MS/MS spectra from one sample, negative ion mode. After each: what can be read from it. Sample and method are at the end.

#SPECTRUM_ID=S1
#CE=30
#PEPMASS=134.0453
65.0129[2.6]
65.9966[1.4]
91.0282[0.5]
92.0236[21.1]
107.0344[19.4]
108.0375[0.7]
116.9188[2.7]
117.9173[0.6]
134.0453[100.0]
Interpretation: Mass differences fit HCN to 107.0344. tR 11.7 min.

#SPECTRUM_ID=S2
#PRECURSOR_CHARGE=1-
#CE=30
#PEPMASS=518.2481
50.0302[2.0]
67.9132[4.8]
78.9572[4.9]
140.0100[3.0]
152.9943[3.6]
196.0363[10.4]
214.0472[2.1]
253.2161[100.0] C16H29O2-
254.2193[10.1]
450.2610[45.4] C21H41NO7P- loss of CHNaO2
451.2643[7.3]
Interpretation: A weak lead: LPE 16:1, C21H42NO7P, [M-H+HCOONa]-. This ion alone may not settle the call. Confidence 0.53. tR 11.8 min.

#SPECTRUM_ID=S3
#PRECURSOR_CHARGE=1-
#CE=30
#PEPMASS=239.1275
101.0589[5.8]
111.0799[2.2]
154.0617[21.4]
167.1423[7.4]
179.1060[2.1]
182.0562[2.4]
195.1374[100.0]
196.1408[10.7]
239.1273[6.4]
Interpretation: Mass differences fit CO2 to 195.1374. Formula candidates: C13H19O4-, score 0.70. If right, neutral C13H20O4, [M-H]-. Under C13H19O4-: main product ions: 195.1374 C12H19O2-, 167.1423 C11H19O-. tR 11.7 min.

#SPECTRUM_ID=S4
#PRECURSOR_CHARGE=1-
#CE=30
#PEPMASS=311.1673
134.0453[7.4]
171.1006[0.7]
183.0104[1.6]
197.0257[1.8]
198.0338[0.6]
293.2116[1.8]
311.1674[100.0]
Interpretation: Composition C17H27O3S-; not identified further. tR 11.7 min.

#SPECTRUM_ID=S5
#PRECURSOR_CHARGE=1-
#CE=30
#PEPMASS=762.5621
61.9866[4.0]
78.9571[5.6]
168.0412[4.9] C4H11NO4P-
227.2005[14.6] C14H27O2-
239.2006[3.8]
241.2160[16.5] C15H29O2-
253.2161[100.0] C16H29O2-
254.2195[7.8]
255.2318[36.1] C16H31O2-
256.2348[3.2]
267.2319[12.5] C17H31O2-
281.2473[4.6] C18H33O2-
301.2166[2.5]
466.3293[4.5]
702.5366[39.8]
703.5399[9.4]
Interpretation: A weak lead: PC O-32:1, C40H80NO7P, [M+HCOO]-. Confidence 0.65. tR 11.5 min.

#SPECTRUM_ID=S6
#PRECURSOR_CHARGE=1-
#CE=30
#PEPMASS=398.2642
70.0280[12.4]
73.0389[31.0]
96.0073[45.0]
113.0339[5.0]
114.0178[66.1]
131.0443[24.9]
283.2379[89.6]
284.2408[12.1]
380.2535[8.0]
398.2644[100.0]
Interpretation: Composition C20H36N3O5-; not identified further. A better scan would help confirm this. tR 11.9 min.

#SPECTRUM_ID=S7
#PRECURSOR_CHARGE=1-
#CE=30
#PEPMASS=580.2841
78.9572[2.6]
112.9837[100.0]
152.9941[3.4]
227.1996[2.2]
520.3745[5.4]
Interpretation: Ion formula probably C24H48NNaO11P-. This ion alone may not settle the call. Some main peaks are unassigned, so the spectrum may be mixed. tR 11.6 min.

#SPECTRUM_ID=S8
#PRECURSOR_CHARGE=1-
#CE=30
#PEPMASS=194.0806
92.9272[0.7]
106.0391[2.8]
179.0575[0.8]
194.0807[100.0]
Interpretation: C10H12NO3-; most likely C10H13NO3 as [M-H]-. No structure assigned. tR 11.7 min.

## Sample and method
Organism: Homo sapiens
Study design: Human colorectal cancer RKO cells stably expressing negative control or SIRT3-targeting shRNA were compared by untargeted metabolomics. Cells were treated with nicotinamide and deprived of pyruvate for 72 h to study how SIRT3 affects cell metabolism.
Method: negative mode, HSS T3 reversed phase
Genotype: SIRT3 knockdown (shSIRT3)
Strain: RKO
Material: colorectal cancer cells
Treatment: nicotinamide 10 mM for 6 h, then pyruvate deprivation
Time: 72 h pyruvate deprivation
Dataset: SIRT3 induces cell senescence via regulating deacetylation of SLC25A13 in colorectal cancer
